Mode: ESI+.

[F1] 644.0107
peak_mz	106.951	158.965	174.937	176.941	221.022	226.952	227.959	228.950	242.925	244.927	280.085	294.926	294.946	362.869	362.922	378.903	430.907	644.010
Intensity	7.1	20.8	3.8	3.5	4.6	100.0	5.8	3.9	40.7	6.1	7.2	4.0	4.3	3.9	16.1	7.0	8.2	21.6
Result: Reads as inorganic or metal-containing ion. Estimated probability 0.80. Observed at 0.2 min.

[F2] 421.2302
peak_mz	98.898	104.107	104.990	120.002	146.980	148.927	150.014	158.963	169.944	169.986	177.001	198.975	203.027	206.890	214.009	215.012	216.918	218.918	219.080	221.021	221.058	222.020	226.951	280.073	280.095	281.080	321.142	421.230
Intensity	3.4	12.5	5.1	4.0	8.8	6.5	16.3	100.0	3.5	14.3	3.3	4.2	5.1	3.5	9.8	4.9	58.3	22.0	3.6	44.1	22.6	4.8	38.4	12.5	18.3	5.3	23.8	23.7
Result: Ion formula probably C18H39NaO7P+. Much of the strong signal is not assigned to this ion. Observed at 0.2 min.

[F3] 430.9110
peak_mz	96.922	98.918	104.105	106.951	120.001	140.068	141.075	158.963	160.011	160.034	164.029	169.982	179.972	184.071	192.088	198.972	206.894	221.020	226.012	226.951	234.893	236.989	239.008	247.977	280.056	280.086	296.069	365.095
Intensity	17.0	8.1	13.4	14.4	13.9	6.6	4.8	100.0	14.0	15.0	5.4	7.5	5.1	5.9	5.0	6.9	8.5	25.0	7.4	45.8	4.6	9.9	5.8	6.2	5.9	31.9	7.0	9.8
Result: Likely salt cluster ion: C6O6F9Na4+. This scan alone may not settle the call. Estimated probability 0.93. Observed at 0.3 min.

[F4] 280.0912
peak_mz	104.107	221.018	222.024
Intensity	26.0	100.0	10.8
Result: Likely Glycero-3-phosphocholine, C[N+](C)(C)CCOP(=O)([O-])OCC(O)CO (C8H20NO6P, [M+Na]+). Estimated probability 0.77. Observed at 0.3 min.
Fragment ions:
- 104.107 = C5H14NO+ choline
- 221.018 = C5H11NaO6P+ (C3H9N lost)
Possible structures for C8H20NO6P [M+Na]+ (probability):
- Glycero-3-phosphocholine, C[N+](C)(C)CCOP(=O)([O-])OCC(O)CO: 0.77
- other: 0.23

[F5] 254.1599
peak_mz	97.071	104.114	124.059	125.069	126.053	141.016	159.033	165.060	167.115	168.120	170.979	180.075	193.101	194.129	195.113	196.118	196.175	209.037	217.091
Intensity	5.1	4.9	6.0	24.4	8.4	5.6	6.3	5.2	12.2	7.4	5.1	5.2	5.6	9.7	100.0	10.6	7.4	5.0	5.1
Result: Tentatively Verpacamide A, NC(N)=NCCCC1NC(=O)C2CCCN2C1=O or a related isomer (C11H19N5O2, [M+H]+). Estimated probability 0.67. Observed at 0.5 min.
Fragment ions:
- 180.075 = C8H10N3O2+ (C3H10N2 lost)
- 194.129 = C10H16N3O+ (CH4N2O lost)
- 195.113 = C10H15N2O2+ (CH5N3 lost)
Possible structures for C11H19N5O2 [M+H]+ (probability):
- Verpacamide A, NC(N)=NCCCC1NC(=O)C2CCCN2C1=O: 0.67
- other: 0.33

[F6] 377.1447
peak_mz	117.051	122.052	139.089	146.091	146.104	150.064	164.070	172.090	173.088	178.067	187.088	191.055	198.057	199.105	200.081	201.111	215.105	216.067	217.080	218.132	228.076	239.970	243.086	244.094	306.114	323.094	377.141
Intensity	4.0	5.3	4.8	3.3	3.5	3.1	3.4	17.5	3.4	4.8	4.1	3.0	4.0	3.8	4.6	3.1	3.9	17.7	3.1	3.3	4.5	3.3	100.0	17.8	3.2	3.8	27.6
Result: Tentatively Riboflavin, Cc1cc2nc3c(=O)[nH]c(=O)nc-3n(CC(O)C(O)C(O)CO)c2cc1C (C17H20N4O6, [M+H]+). Class: Pteridines and derivatives. Estimated probability 0.58. Observed at 2.8 min.
Fragment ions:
- 200.081 = C11H10N3O+ (C6H11NO5 lost)
- 228.076 = C12H10N3O2+ (C5H11NO4 lost)
- 377.141 = C17H21N4O6+ (precursor)
Possible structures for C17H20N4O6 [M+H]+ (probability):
- Riboflavin, Cc1cc2nc3c(=O)[nH]c(=O)nc-3n(CC(O)C(O)C(O)CO)c2cc1C: 0.58
- Cc1ccc2c(nc3c(=O)[nH]c(=O)nc-3n2CC(O)C(O)C(O)CO)c1C: 0.20
- other: 0.22

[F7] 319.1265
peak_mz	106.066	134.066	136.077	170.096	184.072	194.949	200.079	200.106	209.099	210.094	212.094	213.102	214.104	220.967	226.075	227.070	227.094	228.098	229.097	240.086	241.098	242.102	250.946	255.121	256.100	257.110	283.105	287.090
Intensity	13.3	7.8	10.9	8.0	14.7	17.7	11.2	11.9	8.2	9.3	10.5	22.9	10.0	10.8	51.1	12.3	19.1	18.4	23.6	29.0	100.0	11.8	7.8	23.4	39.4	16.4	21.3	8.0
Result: Ion formula probably C16H19N2O5+. Another ion of the same compound would help confirm this. Estimated probability 0.76. Observed at 3.3 min.
Fragment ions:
- 106.066 = C7H8N+
- 170.096 = C12H12N+ (C4H7NO5 lost)
- 200.106 = C13H14NO+ (C3H5NO4 lost)
- 213.102 = C13H13N2O+ (C3H6O4 lost)
- 227.070 = C14H11O3+ (C2H8N2O2 lost)
- 229.097 = C13H13N2O2+ (C3H6O3 lost)
- 240.086 = C11H14NO5+ (C5H5N lost)
- 241.098 = C14H13N2O2+ (C2H6O3 lost)
- 283.105 = C16H15N2O3+ (2 H2O lost)

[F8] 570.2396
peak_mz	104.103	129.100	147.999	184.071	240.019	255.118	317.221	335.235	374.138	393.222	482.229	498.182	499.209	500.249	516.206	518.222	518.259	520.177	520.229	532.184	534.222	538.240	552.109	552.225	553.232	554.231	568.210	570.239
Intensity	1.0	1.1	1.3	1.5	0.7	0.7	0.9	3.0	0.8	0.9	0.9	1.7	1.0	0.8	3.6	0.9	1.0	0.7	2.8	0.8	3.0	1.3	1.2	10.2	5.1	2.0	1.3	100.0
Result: Neutral losses: 2 H2O to 534.222, 3 H2O to 516.206. Observed at 3.6 min.

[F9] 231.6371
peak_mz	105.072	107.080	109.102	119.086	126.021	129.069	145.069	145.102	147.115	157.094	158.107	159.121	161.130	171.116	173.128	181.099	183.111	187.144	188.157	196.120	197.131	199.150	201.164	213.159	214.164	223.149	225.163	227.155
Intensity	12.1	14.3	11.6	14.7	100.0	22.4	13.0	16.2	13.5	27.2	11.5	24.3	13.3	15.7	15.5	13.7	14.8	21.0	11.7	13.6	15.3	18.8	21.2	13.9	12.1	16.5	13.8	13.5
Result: Not annotated. Observed at 4.0 min.

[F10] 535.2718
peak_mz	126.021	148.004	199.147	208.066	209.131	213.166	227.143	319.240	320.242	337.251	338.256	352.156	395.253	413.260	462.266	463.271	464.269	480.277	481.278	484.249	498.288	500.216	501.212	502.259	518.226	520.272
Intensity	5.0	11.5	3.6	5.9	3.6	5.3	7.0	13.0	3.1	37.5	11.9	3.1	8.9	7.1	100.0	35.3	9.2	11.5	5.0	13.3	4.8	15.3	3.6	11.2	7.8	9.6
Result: Ion formula probably C27H44NaO7S+. Another ion of the same compound would help confirm this. Estimated probability 0.58. Observed at 4.1 min.
Fragment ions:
- 213.166 = C13H25S+
- 413.260 = C24H38NaO4+ (C3H6O3S lost)

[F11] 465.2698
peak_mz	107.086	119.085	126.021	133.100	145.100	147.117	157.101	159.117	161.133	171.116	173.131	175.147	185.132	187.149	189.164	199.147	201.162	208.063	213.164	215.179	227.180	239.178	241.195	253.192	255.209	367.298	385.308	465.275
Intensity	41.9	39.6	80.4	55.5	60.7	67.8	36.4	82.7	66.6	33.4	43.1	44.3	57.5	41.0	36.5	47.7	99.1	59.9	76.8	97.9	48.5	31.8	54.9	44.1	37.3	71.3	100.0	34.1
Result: Ion C26H41O5S+, likely [M+H-2H2O]+ of C26H44O7S; structure open. Estimated probability 0.85. Observed at 4.4 min.
Fragment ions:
- 107.086 = C8H11+
- 119.085 = C9H11+
- 133.100 = C10H13+
- 145.100 = C11H13+
- 147.117 = C11H15+
- 157.101 = C12H13+
- 159.117 = C12H15+
- 161.133 = C12H17+
- 171.116 = C13H15+
- 173.131 = C13H17+
- 175.147 = C13H19+
- 185.132 = C14H17+
- 189.164 = C14H21+
- 199.147 = C15H19+
- 201.162 = C15H21+
- 213.164 = C16H21+
- 215.179 = C16H23+
- 239.178 = C18H23+
- 241.195 = C18H25+
- 253.192 = C19H25+
- 255.209 = C19H27+
- 367.298 = C26H39O+ (H2O4S lost)
- 385.308 = C26H41O2+ (SO3 lost)
Possible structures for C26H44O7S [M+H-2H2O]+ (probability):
- CC(CCC(=O)OCCS(=O)(=O)O)C1CCC2C3C(O)CC4CC(O)CCC4(C)C3CCC12C (in silico): 0.14
- CCOC(=O)CCC(C)C1CCC2C3C(O)CC4CC(OS(=O)(=O)O)CCC4(C)C3CCC12C (in silico): 0.05
- CCC1C(O)C2C3CCC(C(C)CCC(=O)OS(=O)(=O)O)C3(C)CCC2C2(C)CCC(O)CC12: 0.03
- other: 0.78

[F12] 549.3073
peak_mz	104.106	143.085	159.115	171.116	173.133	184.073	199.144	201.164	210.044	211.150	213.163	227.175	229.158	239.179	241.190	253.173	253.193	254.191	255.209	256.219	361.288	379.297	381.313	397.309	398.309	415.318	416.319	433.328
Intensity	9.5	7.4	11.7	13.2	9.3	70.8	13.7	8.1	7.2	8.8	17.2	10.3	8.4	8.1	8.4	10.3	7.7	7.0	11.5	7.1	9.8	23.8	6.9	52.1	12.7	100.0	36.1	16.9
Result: Small ions: 104.106 C5H14NO+. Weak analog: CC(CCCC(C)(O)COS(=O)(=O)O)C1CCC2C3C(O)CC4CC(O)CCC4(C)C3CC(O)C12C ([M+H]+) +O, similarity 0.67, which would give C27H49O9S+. Observed at 4.4 min.

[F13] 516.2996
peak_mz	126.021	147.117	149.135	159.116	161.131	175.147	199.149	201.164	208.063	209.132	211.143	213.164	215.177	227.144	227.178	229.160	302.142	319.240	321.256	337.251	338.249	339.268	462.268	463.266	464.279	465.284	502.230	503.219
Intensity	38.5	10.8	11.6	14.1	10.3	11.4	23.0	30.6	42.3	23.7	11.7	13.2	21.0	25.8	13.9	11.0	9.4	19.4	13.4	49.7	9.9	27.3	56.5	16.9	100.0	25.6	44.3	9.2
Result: The ion is C26H46NO7S+. Class: Steroids and steroid derivatives. Estimated probability 0.98. Observed at 4.6 min.
Fragment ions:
- 126.021 = C2H8NO3S+
- 147.117 = C11H15+
- 159.116 = C12H15+
- 161.131 = C12H17+
- 175.147 = C13H19+
- 201.164 = C15H21+
- 208.063 = C7H14NO4S+
- 209.132 = C16H17+
- 213.164 = C16H21+
- 215.177 = C16H23+
- 227.178 = C17H23+
- 229.160 = C13H25OS+
- 302.142 = C14H24NO4S+
- 319.240 = C24H31+ (C2H15NO7S lost)
- 321.256 = C24H33+ (C2H13NO7S lost)
- 337.251 = C24H33O+ (C2H13NO6S lost)
- 462.268 = C26H40NO4S+ (3 H2O lost)
- 463.266 = C23H43O7S+ (C3H3N lost)

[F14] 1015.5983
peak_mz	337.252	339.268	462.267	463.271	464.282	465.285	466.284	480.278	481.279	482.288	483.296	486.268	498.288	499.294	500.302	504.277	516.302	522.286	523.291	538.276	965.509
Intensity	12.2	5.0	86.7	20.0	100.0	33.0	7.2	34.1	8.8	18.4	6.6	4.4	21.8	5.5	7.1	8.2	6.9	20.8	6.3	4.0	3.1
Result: Ion formula probably C54H88NaO16+. Another ion of the same compound would help confirm this. Much of the strong signal is not assigned to this ion. Observed at 4.7 min.

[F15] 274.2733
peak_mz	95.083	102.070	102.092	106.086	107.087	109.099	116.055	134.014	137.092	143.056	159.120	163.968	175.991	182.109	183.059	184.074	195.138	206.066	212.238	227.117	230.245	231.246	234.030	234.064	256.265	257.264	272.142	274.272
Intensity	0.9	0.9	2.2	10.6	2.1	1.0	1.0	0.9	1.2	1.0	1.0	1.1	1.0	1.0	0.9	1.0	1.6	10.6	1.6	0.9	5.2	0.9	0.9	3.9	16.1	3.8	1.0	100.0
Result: Ion C16H36NO2+, likely [M+H]+ of C16H35NO2; structure open. Estimated probability 0.78. Observed at 4.8 min.
Fragment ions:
- 102.092 = C5H12NO+ (C11H24O lost)
- 106.086 = C4H12NO2+ (C12H24 lost)
- 109.099 = C8H13+ (C8H23NO2 lost)
- 212.238 = C14H30N+ (C2H6O2 lost)
- 230.245 = C14H32NO+ (C2H4O lost)
- 256.265 = C16H34NO+ (H2O lost)
- 274.272 = C16H36NO2+ (precursor)
Possible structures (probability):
- Palmitic acid, CCCCCCCCCCCCCCCC(=O)O as [M+NH4]+: 0.11
- Lauryldiethanolamine, CCCCCCCCCCCCN(CCO)CCO as [M+H]+: 0.07
- other: 0.82

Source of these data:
Source given for the study: animalia
Mass spectrometer: maXis
Preparation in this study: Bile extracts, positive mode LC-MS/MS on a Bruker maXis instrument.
Material: bile
Method: positive mode LC-MS/MS, maXis
Study: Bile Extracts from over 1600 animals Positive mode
